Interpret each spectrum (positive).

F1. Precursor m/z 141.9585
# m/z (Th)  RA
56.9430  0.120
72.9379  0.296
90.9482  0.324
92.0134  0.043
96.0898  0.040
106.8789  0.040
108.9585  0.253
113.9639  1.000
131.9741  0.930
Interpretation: Likely inorganic or metal-containing ion. (p = 0.80). Elutes at 839 s.

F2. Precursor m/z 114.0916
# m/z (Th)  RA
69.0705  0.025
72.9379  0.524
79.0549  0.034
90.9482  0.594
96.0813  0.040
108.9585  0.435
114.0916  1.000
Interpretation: Tentative composition C6H12NO+. Much of the strong signal is not assigned to this ion. Elutes at 839 s.

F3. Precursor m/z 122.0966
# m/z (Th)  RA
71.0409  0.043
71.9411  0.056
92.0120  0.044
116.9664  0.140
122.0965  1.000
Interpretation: Tentative composition C8H12N+. This scan alone may not settle the call. Elutes at 841 s.

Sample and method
Instrument: Q Exactive
Study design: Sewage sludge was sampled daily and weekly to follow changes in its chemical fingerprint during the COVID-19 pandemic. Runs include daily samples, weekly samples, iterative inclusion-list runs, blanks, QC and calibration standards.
Method: iterative inclusion list acquisition
Run type: blank
Dataset: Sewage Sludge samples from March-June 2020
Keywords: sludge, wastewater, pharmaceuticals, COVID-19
